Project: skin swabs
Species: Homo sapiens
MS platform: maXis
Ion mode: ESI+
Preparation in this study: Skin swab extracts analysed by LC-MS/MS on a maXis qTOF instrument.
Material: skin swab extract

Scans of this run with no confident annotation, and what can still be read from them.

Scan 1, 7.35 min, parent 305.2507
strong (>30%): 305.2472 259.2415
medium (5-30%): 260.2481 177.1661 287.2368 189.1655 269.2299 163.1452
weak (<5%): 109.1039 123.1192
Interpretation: Tentative composition C20H33O2+. Confidence 0.80.
Peak assignments: 189.1655 = C14H21+ (C6H12O2 lost) | 259.2415 = C19H31+ (CH2O2 lost) | 287.2368 = C20H31O+ (H2O lost) | 305.2472 = precursor

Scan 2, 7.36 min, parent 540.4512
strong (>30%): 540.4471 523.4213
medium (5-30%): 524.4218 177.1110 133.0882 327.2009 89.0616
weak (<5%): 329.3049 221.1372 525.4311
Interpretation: Tentative composition C28H62NO8+. This ion alone may not settle the call. Confidence 0.76.
Peak assignments: 327.2009 = C14H31O8+ | 523.4213 = C28H59O8+ (NH3 lost) | 540.4471 = precursor

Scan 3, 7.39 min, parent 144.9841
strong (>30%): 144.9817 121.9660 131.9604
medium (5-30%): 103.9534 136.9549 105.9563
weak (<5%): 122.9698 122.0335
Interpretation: Reads as chromium adduct ion (CrC2H7NO3+). Confidence 0.86.

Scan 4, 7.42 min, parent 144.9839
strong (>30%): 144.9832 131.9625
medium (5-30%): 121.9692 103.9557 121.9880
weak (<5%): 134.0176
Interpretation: Tentative composition C5H2N2NaS+. A better scan would help confirm this.

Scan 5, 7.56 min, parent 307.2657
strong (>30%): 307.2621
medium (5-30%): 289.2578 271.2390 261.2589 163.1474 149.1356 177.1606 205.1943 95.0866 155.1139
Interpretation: Tentative composition C20H35O2+.

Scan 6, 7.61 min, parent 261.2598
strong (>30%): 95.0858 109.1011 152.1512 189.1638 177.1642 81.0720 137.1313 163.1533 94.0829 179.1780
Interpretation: The ion is C19H33+. A better scan would help confirm this. Confidence 0.97.
Peak assignments: 95.0858 = C7H11+ (C12H22 lost) | 109.1011 = C8H13+ (C11H20 lost) | 137.1313 = C10H17+ (C9H16 lost) | 177.1642 = C13H21+ (C6H12 lost) | 179.1780 = C13H23+ (C6H10 lost) | 189.1638 = C14H21+ (C5H12 lost)

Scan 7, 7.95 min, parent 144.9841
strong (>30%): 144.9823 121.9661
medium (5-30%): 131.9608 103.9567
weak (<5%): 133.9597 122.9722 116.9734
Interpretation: Reads as chromium adduct ion (CrC2H7NO3+). Confidence 0.86.

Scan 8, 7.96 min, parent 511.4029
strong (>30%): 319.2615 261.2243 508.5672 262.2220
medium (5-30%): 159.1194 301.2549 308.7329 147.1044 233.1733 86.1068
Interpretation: Unassigned.

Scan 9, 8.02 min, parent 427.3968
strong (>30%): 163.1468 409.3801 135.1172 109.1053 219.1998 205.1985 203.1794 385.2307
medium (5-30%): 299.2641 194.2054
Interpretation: Tentative composition C30H51O+.

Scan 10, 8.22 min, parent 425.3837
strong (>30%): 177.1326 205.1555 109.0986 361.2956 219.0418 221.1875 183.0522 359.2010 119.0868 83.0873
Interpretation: Fragments with one fitting formula: 83.0873 C6H11+.

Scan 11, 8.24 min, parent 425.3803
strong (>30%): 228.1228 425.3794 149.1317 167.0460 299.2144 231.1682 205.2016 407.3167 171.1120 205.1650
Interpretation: Tentative composition C30H49O+. A better scan would help confirm this. Much of the strong signal is not assigned to this ion.

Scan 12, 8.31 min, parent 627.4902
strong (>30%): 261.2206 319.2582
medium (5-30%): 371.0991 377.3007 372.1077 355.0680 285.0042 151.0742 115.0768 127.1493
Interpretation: Fragments with one fitting formula: 127.1493 C9H19+, 115.0768 C6H11O2+.

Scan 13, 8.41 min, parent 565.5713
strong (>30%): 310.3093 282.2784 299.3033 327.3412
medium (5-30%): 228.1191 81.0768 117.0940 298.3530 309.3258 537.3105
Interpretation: [M+H]+ of C36H72N2O2; probably N-[2-(hexadecanoylamino)ethyl]octadecanamide, CCCCCCCCCCCCCCCCCC(=O)NCCNC(=O)CCCCCCCCCCCCCCC or a near isomer. A better scan would help confirm this. Confidence 0.73.
Peak assignments: 282.2784 = C18H36NO+ | 299.3033 = C18H39N2O+ | 309.3258 = C20H41N2+ | 310.3093 = C20H40NO+
Ranked candidates for C36H72N2O2 [M+H]+: N-[2-(hexadecanoylamino)ethyl]octadecanamide, CCCCCCCCCCCCCCCCCC(=O)NCCNC(=O)CCCCCCCCCCCCCCC, p=0.73 | other, p=0.27

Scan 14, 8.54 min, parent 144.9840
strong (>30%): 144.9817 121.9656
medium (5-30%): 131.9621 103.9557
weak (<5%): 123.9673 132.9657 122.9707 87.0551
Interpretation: Tentative composition C5H2N2NaS+. A better scan would help confirm this.

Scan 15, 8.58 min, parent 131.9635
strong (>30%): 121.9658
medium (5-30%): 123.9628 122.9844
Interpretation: Likely inorganic or metal-containing ion. A better scan would help confirm this. Confidence 0.78.

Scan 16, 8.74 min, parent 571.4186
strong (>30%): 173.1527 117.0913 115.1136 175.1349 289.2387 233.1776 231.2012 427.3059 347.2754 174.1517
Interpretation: Unassigned.

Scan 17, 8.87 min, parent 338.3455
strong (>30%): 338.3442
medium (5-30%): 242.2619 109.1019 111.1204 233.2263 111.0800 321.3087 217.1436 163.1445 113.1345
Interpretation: Tentative composition C22H44NO+. A better scan would help confirm this.

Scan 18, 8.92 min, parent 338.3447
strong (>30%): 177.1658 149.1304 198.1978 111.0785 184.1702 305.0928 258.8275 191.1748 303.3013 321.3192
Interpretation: Tentative composition C22H44NO+. A better scan would help confirm this.

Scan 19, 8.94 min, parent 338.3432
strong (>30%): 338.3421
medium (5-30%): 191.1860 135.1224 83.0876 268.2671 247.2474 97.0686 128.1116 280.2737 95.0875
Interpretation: Tentative composition C22H44NO+. A better scan would help confirm this.

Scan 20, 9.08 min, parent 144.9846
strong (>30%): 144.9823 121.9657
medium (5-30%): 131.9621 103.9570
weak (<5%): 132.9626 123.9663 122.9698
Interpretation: Tentative composition C5H2N2NaS+. A better scan would help confirm this.

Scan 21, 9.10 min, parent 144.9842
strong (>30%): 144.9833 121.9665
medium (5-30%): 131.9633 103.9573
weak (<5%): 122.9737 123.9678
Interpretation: Reads as chromium adduct ion (CrC2H7NO3+). Confidence 0.86.

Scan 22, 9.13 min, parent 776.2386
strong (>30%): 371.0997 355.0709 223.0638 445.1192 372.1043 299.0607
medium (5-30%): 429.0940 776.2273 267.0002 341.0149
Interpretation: Likely siloxane background ion. A better scan would help confirm this. Confidence 0.90.

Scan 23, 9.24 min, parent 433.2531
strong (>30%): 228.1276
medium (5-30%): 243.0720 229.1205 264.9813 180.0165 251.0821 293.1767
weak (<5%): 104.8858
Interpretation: Candidate ion formulas, none certain: C20H37N2O8+ (score 0.13, explains 73%).

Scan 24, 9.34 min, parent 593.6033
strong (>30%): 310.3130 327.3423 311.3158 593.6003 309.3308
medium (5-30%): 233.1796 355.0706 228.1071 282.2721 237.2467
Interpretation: Tentative composition C38H77N2O2+. A better scan would help confirm this. Confidence 0.70.
Peak assignments: 310.3130 = C20H40NO+ | 593.6003 = precursor
Ranked candidates for C38H76N2O2 [M+H]+: CCCCCCCCCCCCCCCCCC(=O)NCCNC(=O)CCCCCCCCCCCCCCCCC, p=0.27 | CC(C)CCCCCCCCCCCCCCC(=O)NCCNC(=O)CCCCCCCCCCCCCCC(C)C, p=0.04 | other, p=0.69

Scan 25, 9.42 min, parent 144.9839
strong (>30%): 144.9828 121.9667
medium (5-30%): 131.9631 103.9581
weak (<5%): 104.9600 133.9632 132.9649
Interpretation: Reads as chromium adduct ion (CrC2H7NO3+). Confidence 0.86.

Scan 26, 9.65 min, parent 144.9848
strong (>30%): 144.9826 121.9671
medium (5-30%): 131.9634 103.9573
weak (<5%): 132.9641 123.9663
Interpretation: Reads as chromium adduct ion (CrC2H7NO3+). Confidence 0.86.

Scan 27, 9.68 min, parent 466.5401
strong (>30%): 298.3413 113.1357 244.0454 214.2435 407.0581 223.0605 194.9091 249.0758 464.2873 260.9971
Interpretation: Tentative composition C32H68N+. A better scan would help confirm this.

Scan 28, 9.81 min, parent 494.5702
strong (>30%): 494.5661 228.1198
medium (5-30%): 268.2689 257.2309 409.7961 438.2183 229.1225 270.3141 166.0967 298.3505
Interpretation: Tentative composition C34H72N+. A better scan would help confirm this.

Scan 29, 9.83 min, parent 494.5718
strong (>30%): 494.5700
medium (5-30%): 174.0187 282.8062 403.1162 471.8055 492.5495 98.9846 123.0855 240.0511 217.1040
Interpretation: Tentative composition C34H72N+. A better scan would help confirm this. Much of the strong signal is not assigned to this ion.

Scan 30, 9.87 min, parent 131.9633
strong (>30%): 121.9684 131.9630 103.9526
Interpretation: Likely inorganic or metal-containing ion. A better scan would help confirm this. Confidence 0.77.

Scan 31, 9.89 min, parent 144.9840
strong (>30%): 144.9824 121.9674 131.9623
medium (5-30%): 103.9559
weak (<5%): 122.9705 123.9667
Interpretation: Tentative composition C5H2N2NaS+. A better scan would help confirm this.
